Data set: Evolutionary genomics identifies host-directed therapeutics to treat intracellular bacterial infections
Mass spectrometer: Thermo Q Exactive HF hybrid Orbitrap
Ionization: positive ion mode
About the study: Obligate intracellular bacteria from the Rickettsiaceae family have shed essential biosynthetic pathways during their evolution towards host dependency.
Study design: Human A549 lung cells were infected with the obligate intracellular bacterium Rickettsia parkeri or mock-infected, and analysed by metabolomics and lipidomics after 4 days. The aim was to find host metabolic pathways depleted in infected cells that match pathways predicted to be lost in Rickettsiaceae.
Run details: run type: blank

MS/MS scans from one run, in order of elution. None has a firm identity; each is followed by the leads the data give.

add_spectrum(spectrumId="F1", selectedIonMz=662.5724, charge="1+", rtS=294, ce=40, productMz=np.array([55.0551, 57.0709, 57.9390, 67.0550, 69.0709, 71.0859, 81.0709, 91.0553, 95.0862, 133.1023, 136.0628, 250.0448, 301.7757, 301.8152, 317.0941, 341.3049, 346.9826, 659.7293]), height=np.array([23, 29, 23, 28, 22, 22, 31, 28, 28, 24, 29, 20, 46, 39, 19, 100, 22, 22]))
Ion formula probably C41H76NO5+. This spectrum alone may not be enough to confirm it.

add_spectrum(spectrumId="F2", selectedIonMz=512.5036, charge="1+", rtS=295, ce=40, productMz=np.array([57.0708, 59.9560, 88.0766, 89.0606, 102.0919, 133.0867, 256.2653, 283.2643, 327.2006, 467.1808, 512.5063]), height=np.array([25, 16, 23, 51, 13, 40, 33, 50, 45, 15, 100]), ion=["C4H9+", "", "", "", "", "", "C16H34NO+", "C18H35O2+", "", "", "C32H66NO3+ (precursor)"])
Ion formula C32H66NO3+; adduct and structure open. Class: Fatty Acyls. A better scan would help confirm this.

add_spectrum(spectrumId="F3", selectedIonMz=436.2543, charge="1+", rtS=296, ce=40, productMz=np.array([69.0344, 113.0603, 149.0248, 301.7780]), height=np.array([12, 100, 4, 3]), ion=["C4H5O+", "C6H9O2+", "", ""])
Tentatively C=C(C)C(=O)OCCOCCOCCOCCOCCOCCOC(=O)C(=C)C (C20H34O9, [M+NH4]+). Class: Carboxylic acids and derivatives.
Candidates for C20H34O9 [M+NH4]+, with the chance of each: C=C(C)C(=O)OCCOCCOCCOCCOCCOCCOC(=O)C(=C)C 68% | something else 32%

add_spectrum(spectrumId="F4", selectedIonMz=424.3632, charge="1+", rtS=296, ce=40, productMz=np.array([76.0343, 88.1131, 89.0608, 98.9094, 239.1497, 301.7714, 301.8129, 364.2267]), height=np.array([8, 100, 17, 9, 14, 22, 19, 12]), ion=["", "", "", "", "C10H23O6+ (C12H27N lost)", "", "", ""])
Ion formula probably C22H50NO6+. Class: Organooxygen compounds. A better scan would help confirm this.

add_spectrum(spectrumId="F5", selectedIonMz=482.4058, rtS=297, ce=40, productMz=np.array([75.0268, 79.0554, 88.1127, 89.0606, 133.0865, 145.9176, 177.1134, 283.1755, 301.7922, 351.7677]), height=np.array([11, 10, 16, 100, 37, 11, 19, 64, 56, 13]), ion=["", "C6H7+", "", "", "", "", "", "", "", ""])
Likely formula C25H52O7 ([M+NH4]+, ion C25H56NO7+). Class: Organooxygen compounds.
Candidates for C25H52O7 [M+NH4]+, with the chance of each: CCCCCCCCCCCCCOCCOCCOCCOCCOCCOCCO 28% | CCCCCCCCCCCC(C)OCCOCCOCCOCCOCCOCCO (in silico) 6% | something else 66%

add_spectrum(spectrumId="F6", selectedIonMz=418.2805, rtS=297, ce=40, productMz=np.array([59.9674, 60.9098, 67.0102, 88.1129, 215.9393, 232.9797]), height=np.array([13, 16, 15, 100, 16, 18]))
Small ions: 88.1129 C5H14N+. Ranked ion formulas (unconfirmed): C21H40NO7+ 0.15.

add_spectrum(spectrumId="F7", selectedIonMz=304.1754, rtS=298, ce=40, productMz=np.array([69.0344, 75.9750, 91.0551, 103.0310, 113.0604, 301.8028]), height=np.array([11, 4, 4, 3, 100, 6]), ion=["C4H5O+", "", "C7H7+", "", "C6H9O2+ (C8H17NO4 lost)", ""])
Likely C=C(C)C(=O)OCCOCCOCCOC(=O)C(=C)C (C14H22O6, [M+NH4]+). Class: Carboxylic acids and derivatives.
Candidates for C14H22O6 [M+NH4]+, with the chance of each: C=C(C)C(=O)OCCOCCOCCOC(=O)C(=C)C 74% | something else 26%

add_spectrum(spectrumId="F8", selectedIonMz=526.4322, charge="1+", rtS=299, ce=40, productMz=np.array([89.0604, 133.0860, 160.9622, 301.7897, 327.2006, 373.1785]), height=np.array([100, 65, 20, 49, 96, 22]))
Ion formula C27H60NO8+; adduct and structure open. A better scan would help confirm this.

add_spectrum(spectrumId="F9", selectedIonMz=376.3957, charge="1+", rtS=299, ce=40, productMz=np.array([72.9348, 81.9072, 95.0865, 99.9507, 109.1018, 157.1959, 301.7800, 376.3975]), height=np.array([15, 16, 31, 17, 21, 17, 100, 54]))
Small ions: 157.1959 C11H25+, 109.1018 C8H13+, 95.0865 C7H11+.

add_spectrum(spectrumId="F10", selectedIonMz=436.2546, charge="1+", rtS=300, ce=40, productMz=np.array([69.0345, 113.0603, 301.7886]), height=np.array([12, 100, 4]), ion=["C4H5O+", "C6H9O2+", ""])
Likely formula C20H34O9 ([M+NH4]+, ion C20H38NO9+). Class: Carboxylic acids and derivatives.
Candidates for C20H34O9 [M+NH4]+, with the chance of each: C=C(C)C(=O)OCCOCCOCCOCCOCCOCCOC(=O)C(=C)C 57% | something else 43%

add_spectrum(spectrumId="F11", selectedIonMz=438.3793, rtS=300, ce=40, productMz=np.array([88.1128, 89.0607, 102.1285, 113.0605, 133.0865, 177.1128, 239.1489, 301.7903]), height=np.array([17, 75, 85, 36, 45, 22, 100, 94]), ion=["", "", "", "C6H9O2+", "", "", "", ""])
Ion formula probably C23H52NO6+. Class: Organooxygen compounds.

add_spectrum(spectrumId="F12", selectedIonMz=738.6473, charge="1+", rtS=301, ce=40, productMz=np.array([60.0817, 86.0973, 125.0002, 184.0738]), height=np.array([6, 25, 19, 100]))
Small ions: 86.0973 C5H12N+, 60.0817 C3H10N+.

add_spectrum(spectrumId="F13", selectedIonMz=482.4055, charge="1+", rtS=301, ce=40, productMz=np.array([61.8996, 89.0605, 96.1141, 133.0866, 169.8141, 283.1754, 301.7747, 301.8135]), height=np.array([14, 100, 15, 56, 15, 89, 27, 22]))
Ion formula C25H56NO7+; adduct and structure open. A better scan would help confirm this.

add_spectrum(spectrumId="F14", selectedIonMz=392.2280, charge="1+", rtS=302, ce=40, productMz=np.array([69.0345, 113.0603, 149.0239]), height=np.array([11, 100, 4]), ion=["C4H5O+", "C6H9O2+", ""])
Tentatively C=C(C)C(=O)OCCOCCOCCOCCOCCOC(=O)C(=C)C (C18H30O8, [M+NH4]+).
Candidates for C18H30O8 [M+NH4]+, with the chance of each: C=C(C)C(=O)OCCOCCOCCOCCOCCOC(=O)C(=C)C 68% | something else 32%

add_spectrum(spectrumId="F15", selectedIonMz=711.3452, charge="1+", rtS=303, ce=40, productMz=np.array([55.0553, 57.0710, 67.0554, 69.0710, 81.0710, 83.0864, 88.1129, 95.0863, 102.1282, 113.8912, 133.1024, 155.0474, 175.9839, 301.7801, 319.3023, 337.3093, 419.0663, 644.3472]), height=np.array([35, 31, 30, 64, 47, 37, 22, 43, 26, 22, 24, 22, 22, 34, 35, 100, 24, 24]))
Small ions: 133.1024 C10H13+, 102.1282 C6H16N+, 95.0863 C7H11+, 88.1129 C5H14N+, 83.0864 C6H11+.

add_spectrum(spectrumId="F16", selectedIonMz=662.5722, charge="1+", rtS=303, ce=40, productMz=np.array([54.0673, 55.0553, 57.0710, 67.0552, 81.0709, 91.0553, 95.0862, 102.1282, 136.0620, 254.8539, 301.8021, 341.3065, 592.2861]), height=np.array([29, 29, 62, 41, 35, 67, 37, 65, 65, 30, 76, 100, 37]), ion=["", "C4H7+", "C4H9+", "C5H7+", "C6H9+", "C7H7+", "C7H11+", "", "", "", "", "C21H41O3+", ""])
Ion formula probably C41H76NO5+.

add_spectrum(spectrumId="F17", selectedIonMz=440.4467, charge="1+", rtS=303, ce=40, productMz=np.array([57.0710, 62.0610, 135.9360, 301.7828, 301.8216, 423.4185, 440.4481]), height=np.array([13, 100, 9, 35, 12, 44, 33]), ion=["C4H9+", "C2H8NO+", "", "", "", "", "C28H58NO2+ (precursor)"])
Ion formula probably C28H58NO2+. A better scan would help confirm this.
Candidates, with the chance of each: NAE 26:0, CCCCCCCCCCCCCCCCCCCCCCCCCC(=O)NCCO as [M+H]+ 33% | 2,4,6,8-tetramethyltetracos-2-enoic acid, CCCCCCCCCCCCCCCCC(C)CC(C)CC(C)C=C(C)C(=O)O as [M+NH4]+ 5% | tetracosyl 2-methylprop-2-enoate, C=C(C)C(=O)OCCCCCCCCCCCCCCCCCCCCCCCC as [M+NH4]+ 4% | something else 58%

add_spectrum(spectrumId="F18", selectedIonMz=436.2545, charge="1+", rtS=304, ce=40, productMz=np.array([69.0344, 113.0603]), height=np.array([10, 100]), ion=["C4H5O+", "C6H9O2+"])
Tentatively C=C(C)C(=O)OCCOCCOCCOCCOCCOCCOC(=O)C(=C)C (C20H34O9, [M+NH4]+). Class: Carboxylic acids and derivatives.
Candidates for C20H34O9 [M+NH4]+, with the chance of each: C=C(C)C(=O)OCCOCCOCCOCCOCCOCCOC(=O)C(=C)C 68% | something else 32%

add_spectrum(spectrumId="F19", selectedIonMz=438.3792, rtS=304, ce=40, productMz=np.array([88.1132, 89.0605, 102.1288, 133.0865, 239.1506, 301.8062]), height=np.array([16, 100, 51, 49, 66, 57]), ion=["", "", "", "", "C10H23O6+ (C13H29N lost)", ""])
Ion formula probably C23H52NO6+. Class: Organooxygen compounds.

add_spectrum(spectrumId="F20", selectedIonMz=780.5513, rtS=304, ce=40, productMz=np.array([55.0553, 59.0613, 67.0553, 69.0709, 71.0740, 81.0707, 83.0864, 86.0973, 95.0863, 97.1019, 102.1287, 121.1010, 146.9823, 301.7908, 492.9227, 597.4894, 721.4766, 780.5473]), height=np.array([26, 51, 19, 23, 18, 13, 13, 85, 21, 11, 41, 10, 100, 15, 11, 50, 36, 34]), ion=["C4H7+", "", "C5H7+", "C5H9+", "", "C6H9+", "C6H11+", "C5H12N+", "C7H11+", "C7H13+", "C6H16N+", "C9H13+", "C2H5NaO4P+", "", "", "", "", "C42H80NNaO8P+ (precursor)"])
Tentatively the lipid PC 34:2 (C42H80NO8P, [M+Na]+). This ion alone may not settle the call.

add_spectrum(spectrumId="F21", selectedIonMz=304.1756, rtS=305, ce=40, productMz=np.array([69.0348, 91.0552, 113.0603, 301.7999]), height=np.array([13, 5, 100, 5]), ion=["C4H5O+", "C7H7+", "C6H9O2+ (C8H17NO4 lost)", ""])
Likely C=C(C)C(=O)OCCOCCOCCOC(=O)C(=C)C (C14H22O6, [M+NH4]+). Class: Carboxylic acids and derivatives.
Candidates for C14H22O6 [M+NH4]+, with the chance of each: C=C(C)C(=O)OCCOCCOCCOC(=O)C(=C)C 75% | something else 25%

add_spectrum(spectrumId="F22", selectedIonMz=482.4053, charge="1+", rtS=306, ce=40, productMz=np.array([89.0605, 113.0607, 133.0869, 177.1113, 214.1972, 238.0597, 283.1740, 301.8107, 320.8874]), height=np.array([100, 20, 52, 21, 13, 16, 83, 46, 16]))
Ion formula C25H56NO7+; adduct and structure open. A better scan would help confirm this.

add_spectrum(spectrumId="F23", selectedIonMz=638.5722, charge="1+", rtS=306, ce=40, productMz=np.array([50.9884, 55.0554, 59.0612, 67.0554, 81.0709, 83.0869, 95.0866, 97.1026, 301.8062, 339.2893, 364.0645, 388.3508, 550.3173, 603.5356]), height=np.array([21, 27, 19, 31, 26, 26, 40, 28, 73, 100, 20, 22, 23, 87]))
Ion formula C39H76NO5+; adduct and structure open.

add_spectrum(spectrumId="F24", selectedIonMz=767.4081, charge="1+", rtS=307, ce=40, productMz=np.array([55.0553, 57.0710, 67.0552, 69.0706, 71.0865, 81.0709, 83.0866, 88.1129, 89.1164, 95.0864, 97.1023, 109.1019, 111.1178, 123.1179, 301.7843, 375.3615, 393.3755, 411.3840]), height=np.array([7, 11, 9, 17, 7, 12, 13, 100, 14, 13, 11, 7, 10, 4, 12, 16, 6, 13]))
Small ions: 111.1178 C8H15+, 109.1019 C8H13+, 97.1023 C7H13+, 95.0864 C7H11+, 88.1129 C5H14N+, 83.0866 C6H11+, 81.0709 C6H9+, 71.0865 C5H11+, 69.0706 C5H9+, 67.0552 C5H7+.

add_spectrum(spectrumId="F25", selectedIonMz=662.5728, charge="1+", rtS=308, ce=40, productMz=np.array([50.9011, 57.0710, 67.0549, 79.0552, 81.0709, 89.0600, 91.0554, 102.1286, 107.0858, 109.1017, 136.0624, 301.7964, 341.3053]), height=np.array([24, 44, 27, 36, 28, 22, 23, 22, 34, 24, 49, 69, 100]), ion=["", "C4H9+", "C5H7+", "C6H7+", "C6H9+", "", "C7H7+", "", "C8H11+", "C8H13+", "", "", ""])
Ion formula probably C41H76NO5+.
